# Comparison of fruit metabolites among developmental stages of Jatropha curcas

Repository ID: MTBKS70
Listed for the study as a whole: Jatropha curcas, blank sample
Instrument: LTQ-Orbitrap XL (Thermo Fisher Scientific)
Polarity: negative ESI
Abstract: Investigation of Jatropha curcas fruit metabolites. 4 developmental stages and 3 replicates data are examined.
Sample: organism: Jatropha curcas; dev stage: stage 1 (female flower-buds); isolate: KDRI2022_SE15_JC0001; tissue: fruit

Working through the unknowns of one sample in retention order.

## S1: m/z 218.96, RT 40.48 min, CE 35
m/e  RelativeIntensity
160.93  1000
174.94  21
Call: Ion formula C8H5Cl2O3-; adduct and structure open. A better scan would help confirm this.

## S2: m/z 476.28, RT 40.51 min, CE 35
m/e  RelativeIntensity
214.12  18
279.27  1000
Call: Ion formula C23H43NO7P-; adduct and structure open. A better scan would help confirm this.

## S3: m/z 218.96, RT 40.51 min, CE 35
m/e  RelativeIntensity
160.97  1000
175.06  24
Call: Ion formula probably C8H5Cl2O3-. A better scan would help confirm this.

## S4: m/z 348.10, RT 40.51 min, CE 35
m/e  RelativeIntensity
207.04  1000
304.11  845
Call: [M-H]- of C16H19N3O4S; probably Ampicillin, CC1(C)SC2C(NC(=O)C(N)c3ccccc3)C(=O)N2C1C(=O)O or a near isomer. A better scan would help confirm this. (p = 0.75).
Structure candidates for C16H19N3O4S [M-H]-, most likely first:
Ampicillin, CC1(C)SC2C(NC(=O)C(N)c3ccccc3)C(=O)N2C1C(=O)O, p=0.16
Penicillin T, CC1(C)SC2C(NC(=O)Cc3ccc(N)cc3)C(=O)N2C1C(=O)O, p=0.03
other, p=0.81

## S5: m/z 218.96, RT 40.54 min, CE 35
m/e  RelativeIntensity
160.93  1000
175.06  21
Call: Ion formula probably C8H5Cl2O3-.

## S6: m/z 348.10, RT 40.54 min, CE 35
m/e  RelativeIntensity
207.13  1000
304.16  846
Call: Ion formula probably C16H18N3O4S-. A better scan would help confirm this.

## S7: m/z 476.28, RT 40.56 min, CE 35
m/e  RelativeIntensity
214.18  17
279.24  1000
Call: Ion formula C23H43NO7P-; adduct and structure open. A better scan would help confirm this.

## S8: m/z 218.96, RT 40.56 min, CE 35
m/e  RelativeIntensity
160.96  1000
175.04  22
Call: Ion formula C8H5Cl2O3-; adduct and structure open.

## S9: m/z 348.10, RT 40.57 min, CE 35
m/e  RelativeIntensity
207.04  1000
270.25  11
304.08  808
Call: Tentatively Ampicillin, CC1(C)SC2C(NC(=O)C(N)c3ccccc3)C(=O)N2C1C(=O)O or a related isomer (C16H19N3O4S, [M-H]-). A better scan would help confirm this. (p = 0.56).
Structure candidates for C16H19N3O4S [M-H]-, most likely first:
Ampicillin, CC1(C)SC2C(NC(=O)C(N)c3ccccc3)C(=O)N2C1C(=O)O, p=0.56
CC1(C)SC2CN(NC(=O)Cc3ccccc3)C(=O)N2C1C(=O)O, p=0.06
Penicillin T, CC1(C)SC2C(NC(=O)Cc3ccc(N)cc3)C(=O)N2C1C(=O)O, p=0.06
cephradine, CC1=C(C(=O)O)N2C(=O)C(NC(=O)C(N)C3=CCC=CC3)C2SC1, p=0.04
other, p=0.28

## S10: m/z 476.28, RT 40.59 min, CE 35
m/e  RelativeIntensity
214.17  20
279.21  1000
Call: Likely the lipid LPE 18:2 (C23H44NO7P, [M-H]-). A better scan would help confirm this. (p = 0.73)

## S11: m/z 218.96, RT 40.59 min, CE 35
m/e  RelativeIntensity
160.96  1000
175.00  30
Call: [M-H]- of C8H6Cl2O3; best candidate, uncertain: 2,4-Dichlorophenoxyacetic acid, O=C(O)COc1ccc(Cl)cc1Cl. (p = 0.65).
Structure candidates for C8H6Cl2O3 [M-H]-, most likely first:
2,4-Dichlorophenoxyacetic acid, O=C(O)COc1ccc(Cl)cc1Cl, p=0.65
other, p=0.35

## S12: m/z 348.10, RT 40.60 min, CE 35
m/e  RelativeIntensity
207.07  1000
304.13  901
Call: Ion formula probably C16H18N3O4S-. A better scan would help confirm this.

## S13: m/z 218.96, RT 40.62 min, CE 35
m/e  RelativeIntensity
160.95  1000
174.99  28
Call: Ion formula C8H5Cl2O3-; adduct and structure open. A better scan would help confirm this.

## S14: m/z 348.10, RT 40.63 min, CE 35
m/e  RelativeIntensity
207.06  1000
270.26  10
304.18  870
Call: Tentatively Ampicillin, CC1(C)SC2C(NC(=O)C(N)c3ccccc3)C(=O)N2C1C(=O)O or a related isomer (C16H19N3O4S, [M-H]-). (p = 0.64).
Structure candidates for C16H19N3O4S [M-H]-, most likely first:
Ampicillin, CC1(C)SC2C(NC(=O)C(N)c3ccccc3)C(=O)N2C1C(=O)O, p=0.45
other, p=0.55

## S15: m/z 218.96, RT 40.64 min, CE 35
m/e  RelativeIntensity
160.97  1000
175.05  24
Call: Ion formula probably C8H5Cl2O3-.

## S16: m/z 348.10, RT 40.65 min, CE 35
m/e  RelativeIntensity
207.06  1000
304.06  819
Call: Tentatively Ampicillin, CC1(C)SC2C(NC(=O)C(N)c3ccccc3)C(=O)N2C1C(=O)O or a related isomer (C16H19N3O4S, [M-H]-). A better scan would help confirm this. (p = 0.68).
Structure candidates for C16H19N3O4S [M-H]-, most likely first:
Ampicillin, CC1(C)SC2C(NC(=O)C(N)c3ccccc3)C(=O)N2C1C(=O)O, p=0.68
Penicillin T, CC1(C)SC2C(NC(=O)Cc3ccc(N)cc3)C(=O)N2C1C(=O)O, p=0.03
other, p=0.29

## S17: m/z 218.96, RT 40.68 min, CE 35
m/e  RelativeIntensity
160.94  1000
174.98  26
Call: Ion formula C8H5Cl2O3-; adduct and structure open. A better scan would help confirm this.

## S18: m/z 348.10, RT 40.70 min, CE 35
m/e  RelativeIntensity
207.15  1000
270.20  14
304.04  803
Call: Ion formula probably C16H18N3O4S-. A better scan would help confirm this.

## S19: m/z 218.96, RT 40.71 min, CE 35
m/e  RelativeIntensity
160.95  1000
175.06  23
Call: Ion formula probably C8H5Cl2O3-. A better scan would help confirm this.
